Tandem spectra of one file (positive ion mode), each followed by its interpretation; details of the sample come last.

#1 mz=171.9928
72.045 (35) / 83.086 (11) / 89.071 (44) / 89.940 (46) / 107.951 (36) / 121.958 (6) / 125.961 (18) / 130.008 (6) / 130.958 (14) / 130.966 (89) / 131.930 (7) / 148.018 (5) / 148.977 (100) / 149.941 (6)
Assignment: Reads as inorganic or metal-containing ion. (p = 0.80). RT = 3.6 min

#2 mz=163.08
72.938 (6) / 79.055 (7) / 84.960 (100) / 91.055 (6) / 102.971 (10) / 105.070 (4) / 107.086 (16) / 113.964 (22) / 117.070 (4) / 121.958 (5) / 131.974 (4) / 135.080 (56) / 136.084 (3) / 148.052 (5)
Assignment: Not annotated. RT = 3.6 min

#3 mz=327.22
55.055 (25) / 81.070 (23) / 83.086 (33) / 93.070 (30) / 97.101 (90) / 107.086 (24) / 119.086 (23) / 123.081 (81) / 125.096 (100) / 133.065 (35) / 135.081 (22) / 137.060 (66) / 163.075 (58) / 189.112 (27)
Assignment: By mass alone: 135.081 C9H11O+, 125.096 C8H13O+, 123.081 C8H11O+, 119.086 C9H11+, 107.086 C8H11+, 97.101 C7H13+, 93.070 C7H9+, 83.086 C6H11+, 81.070 C6H9+, 55.055 C4H7+. RT = 3.6 min

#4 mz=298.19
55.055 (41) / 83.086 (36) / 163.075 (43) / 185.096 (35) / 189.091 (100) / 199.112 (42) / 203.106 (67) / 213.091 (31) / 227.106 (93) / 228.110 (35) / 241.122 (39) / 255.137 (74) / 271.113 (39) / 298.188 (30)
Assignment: By mass alone: 83.086 C6H11+, 55.055 C4H7+. RT = 3.7 min

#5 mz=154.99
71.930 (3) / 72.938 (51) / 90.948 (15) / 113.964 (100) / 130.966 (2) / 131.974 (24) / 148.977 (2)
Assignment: Reads as inorganic or metal-containing ion. (p = 0.80). RT = 3.7 min

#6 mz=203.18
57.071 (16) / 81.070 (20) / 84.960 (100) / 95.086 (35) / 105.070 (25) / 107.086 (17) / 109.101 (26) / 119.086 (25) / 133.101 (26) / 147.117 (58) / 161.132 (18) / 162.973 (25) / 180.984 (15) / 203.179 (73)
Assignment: By mass alone: 161.132 C12H17+, 119.086 C9H11+, 109.101 C8H13+, 107.086 C8H11+, 105.070 C8H9+, 95.086 C7H11+, 81.070 C6H9+, 57.071 C4H9+. RT = 3.7 min

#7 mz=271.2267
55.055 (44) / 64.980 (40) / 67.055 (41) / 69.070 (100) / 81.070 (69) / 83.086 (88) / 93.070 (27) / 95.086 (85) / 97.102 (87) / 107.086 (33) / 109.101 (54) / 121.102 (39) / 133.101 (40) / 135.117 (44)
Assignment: By mass alone: 109.101 C8H13+, 97.102 C7H13+, 95.086 C7H11+, 83.086 C6H11+, 81.070 C6H9+, 69.070 C5H9+, 67.055 C5H7+, 55.055 C4H7+. RT = 3.7 min

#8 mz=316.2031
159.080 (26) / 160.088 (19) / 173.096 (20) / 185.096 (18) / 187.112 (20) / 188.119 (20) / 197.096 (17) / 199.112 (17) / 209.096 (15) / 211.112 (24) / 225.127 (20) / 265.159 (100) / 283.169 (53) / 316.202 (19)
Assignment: Reads as calcium adduct ion (CaC14H32N2O3+). (p = 0.69). RT = 3.7 min

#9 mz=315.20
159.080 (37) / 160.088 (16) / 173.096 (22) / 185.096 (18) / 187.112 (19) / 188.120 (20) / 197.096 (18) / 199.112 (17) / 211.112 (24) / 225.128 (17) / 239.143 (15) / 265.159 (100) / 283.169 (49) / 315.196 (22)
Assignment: Reads as calcium adduct ion (CaC16H34NCl+). (p = 0.55). RT = 3.7 min

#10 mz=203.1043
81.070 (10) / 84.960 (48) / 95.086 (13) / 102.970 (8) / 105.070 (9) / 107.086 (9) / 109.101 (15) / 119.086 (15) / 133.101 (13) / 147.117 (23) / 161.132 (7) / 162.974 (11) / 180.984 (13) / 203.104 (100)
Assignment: By mass alone: 119.086 C9H11+, 109.101 C8H13+, 107.086 C8H11+, 105.070 C8H9+, 95.086 C7H11+, 81.070 C6H9+. RT = 3.7 min

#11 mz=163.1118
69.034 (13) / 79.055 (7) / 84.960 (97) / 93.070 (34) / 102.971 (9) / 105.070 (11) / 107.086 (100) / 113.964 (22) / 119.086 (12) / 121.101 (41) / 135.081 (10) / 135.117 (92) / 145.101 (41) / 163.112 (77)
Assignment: By mass alone: 145.101 C11H13+, 135.081 C9H11O+, 119.086 C9H11+, 107.086 C8H11+, 105.070 C8H9+, 93.070 C7H9+, 79.055 C6H7+, 69.034 C4H5O+. RT = 3.7 min

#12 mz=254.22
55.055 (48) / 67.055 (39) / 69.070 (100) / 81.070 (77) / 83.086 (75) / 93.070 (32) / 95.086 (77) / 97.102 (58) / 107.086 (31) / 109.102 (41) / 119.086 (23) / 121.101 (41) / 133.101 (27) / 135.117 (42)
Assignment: Unassigned. RT = 3.7 min

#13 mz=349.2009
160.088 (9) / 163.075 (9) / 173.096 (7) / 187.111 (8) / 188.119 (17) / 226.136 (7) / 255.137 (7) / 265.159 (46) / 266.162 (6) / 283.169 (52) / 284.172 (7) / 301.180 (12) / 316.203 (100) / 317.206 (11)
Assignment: Not annotated. RT = 3.7 min

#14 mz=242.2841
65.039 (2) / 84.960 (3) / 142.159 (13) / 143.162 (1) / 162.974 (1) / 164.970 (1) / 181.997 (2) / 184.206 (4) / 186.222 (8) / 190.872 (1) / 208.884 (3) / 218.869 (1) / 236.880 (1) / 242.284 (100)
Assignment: By mass alone: 142.159 C9H20N+. RT = 3.7 min

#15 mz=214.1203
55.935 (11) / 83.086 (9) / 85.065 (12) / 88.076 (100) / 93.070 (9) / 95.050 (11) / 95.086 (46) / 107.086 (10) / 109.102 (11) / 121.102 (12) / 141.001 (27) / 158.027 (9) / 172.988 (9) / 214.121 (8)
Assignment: By mass alone: 109.102 C8H13+, 107.086 C8H11+, 95.086 C7H11+, 95.050 C6H7O+, 93.070 C7H9+, 88.076 C4H10NO+, 85.065 C5H9O+, 83.086 C6H11+. RT = 3.7 min

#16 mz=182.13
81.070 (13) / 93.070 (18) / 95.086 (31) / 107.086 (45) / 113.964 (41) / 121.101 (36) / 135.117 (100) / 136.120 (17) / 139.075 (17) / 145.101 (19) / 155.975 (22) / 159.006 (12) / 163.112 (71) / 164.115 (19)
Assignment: By mass alone: 107.086 C8H11+, 95.086 C7H11+, 93.070 C7H9+, 81.070 C6H9+. RT = 3.7 min

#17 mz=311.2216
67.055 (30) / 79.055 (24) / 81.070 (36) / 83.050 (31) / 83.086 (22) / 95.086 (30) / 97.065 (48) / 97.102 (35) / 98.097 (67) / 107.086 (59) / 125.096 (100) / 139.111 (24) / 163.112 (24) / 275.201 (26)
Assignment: By mass alone: 163.112 C11H15O+, 125.096 C8H13O+, 107.086 C8H11+, 98.097 C6H12N+, 97.102 C7H13+, 97.065 C6H9O+, 95.086 C7H11+, 83.086 C6H11+, 83.050 C5H7O+, 81.070 C6H9+, 79.055 C6H7+, 67.055 C5H7+. RT = 3.8 min

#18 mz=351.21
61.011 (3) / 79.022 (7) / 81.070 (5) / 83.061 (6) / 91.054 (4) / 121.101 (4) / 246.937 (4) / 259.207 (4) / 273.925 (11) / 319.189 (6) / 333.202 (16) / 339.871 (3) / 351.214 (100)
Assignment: By mass alone: 91.054 C7H7+, 83.061 C4H7N2+, 81.070 C6H9+. RT = 3.8 min

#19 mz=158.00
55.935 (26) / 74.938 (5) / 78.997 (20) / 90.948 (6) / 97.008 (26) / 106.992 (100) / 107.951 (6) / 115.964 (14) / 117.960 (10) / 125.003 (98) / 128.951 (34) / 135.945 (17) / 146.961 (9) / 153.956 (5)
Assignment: Reads as inorganic or metal-containing ion. (p = 0.80). RT = 3.8 min

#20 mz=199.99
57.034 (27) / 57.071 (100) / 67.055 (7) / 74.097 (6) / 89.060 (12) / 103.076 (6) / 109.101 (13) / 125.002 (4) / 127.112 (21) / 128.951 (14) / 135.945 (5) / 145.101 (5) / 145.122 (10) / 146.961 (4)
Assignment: Reads as iron adduct ion (FeC4H13O3Cl+). A better scan would help confirm this. (p = 0.89). RT = 3.8 min

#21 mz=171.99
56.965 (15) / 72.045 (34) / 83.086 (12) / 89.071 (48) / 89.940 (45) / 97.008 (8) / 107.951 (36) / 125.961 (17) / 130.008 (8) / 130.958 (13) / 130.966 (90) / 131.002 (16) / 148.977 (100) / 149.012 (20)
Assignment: Reads as inorganic or metal-containing ion. (p = 0.80). RT = 3.8 min

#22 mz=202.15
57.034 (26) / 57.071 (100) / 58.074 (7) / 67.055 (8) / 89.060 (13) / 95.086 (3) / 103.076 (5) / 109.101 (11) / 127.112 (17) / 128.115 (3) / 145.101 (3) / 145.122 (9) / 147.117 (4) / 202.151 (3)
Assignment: Unassigned. RT = 3.8 min

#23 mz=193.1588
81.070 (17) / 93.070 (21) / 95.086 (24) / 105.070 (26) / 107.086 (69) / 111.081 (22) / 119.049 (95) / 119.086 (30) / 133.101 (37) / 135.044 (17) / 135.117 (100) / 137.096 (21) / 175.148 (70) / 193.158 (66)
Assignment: By mass alone: 137.096 C9H13O+, 119.086 C9H11+, 111.081 C7H11O+, 107.086 C8H11+, 105.070 C8H9+, 95.086 C7H11+, 93.070 C7H9+, 81.070 C6H9+. RT = 3.8 min

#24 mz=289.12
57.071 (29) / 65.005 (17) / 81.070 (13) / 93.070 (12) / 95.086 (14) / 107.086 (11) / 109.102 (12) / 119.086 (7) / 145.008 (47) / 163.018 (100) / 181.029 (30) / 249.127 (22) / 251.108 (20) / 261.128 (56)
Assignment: By mass alone: 119.086 C9H11+, 109.102 C8H13+, 107.086 C8H11+, 95.086 C7H11+, 93.070 C7H9+, 81.070 C6H9+, 57.071 C4H9+. RT = 3.8 min

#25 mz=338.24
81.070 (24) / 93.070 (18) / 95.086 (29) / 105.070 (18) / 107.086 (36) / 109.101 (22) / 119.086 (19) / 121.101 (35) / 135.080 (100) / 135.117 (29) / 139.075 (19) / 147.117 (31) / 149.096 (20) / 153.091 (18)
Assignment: By mass alone: 135.080 C9H11O+, 119.086 C9H11+, 109.101 C8H13+, 107.086 C8H11+, 105.070 C8H9+, 95.086 C7H11+, 93.070 C7H9+, 81.070 C6H9+. RT = 3.8 min

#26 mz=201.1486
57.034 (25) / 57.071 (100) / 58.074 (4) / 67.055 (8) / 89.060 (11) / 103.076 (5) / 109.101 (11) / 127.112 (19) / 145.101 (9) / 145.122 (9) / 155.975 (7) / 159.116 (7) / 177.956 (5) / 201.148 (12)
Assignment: By mass alone: 127.112 C8H15O+, 109.101 C8H13+, 89.060 C4H9O2+, 67.055 C5H7+, 57.071 C4H9+, 57.034 C3H5O+. RT = 3.8 min

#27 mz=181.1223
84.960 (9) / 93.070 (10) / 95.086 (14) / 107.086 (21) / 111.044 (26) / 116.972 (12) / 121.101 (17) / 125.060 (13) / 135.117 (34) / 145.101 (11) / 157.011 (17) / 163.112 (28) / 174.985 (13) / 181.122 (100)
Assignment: By mass alone: 125.060 C7H9O2+, 111.044 C6H7O2+, 107.086 C8H11+, 95.086 C7H11+, 93.070 C7H9+. RT = 3.9 min

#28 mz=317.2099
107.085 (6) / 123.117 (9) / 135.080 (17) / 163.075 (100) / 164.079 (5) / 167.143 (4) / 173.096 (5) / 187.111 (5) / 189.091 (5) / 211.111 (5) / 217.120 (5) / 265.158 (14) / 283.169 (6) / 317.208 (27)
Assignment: By mass alone: 123.117 C9H15+, 107.085 C8H11+. RT = 3.9 min

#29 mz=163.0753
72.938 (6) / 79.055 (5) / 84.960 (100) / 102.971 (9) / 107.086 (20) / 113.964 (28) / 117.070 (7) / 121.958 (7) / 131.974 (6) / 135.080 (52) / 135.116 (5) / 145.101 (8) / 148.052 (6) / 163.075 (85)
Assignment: By mass alone: 135.080 C9H11O+, 117.070 C9H9+, 107.086 C8H11+, 79.055 C6H7+. RT = 3.9 min

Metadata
Species: Euphorbiaceae
Instrument: Q-Exactive Plus
Study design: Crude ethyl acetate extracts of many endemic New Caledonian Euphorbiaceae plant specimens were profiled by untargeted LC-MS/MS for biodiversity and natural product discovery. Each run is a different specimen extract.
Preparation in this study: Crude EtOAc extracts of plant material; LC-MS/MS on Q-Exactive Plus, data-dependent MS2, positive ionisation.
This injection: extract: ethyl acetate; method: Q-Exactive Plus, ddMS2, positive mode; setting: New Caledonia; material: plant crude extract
Project: New Caledonian Euphorbiaceae part2
MassIVE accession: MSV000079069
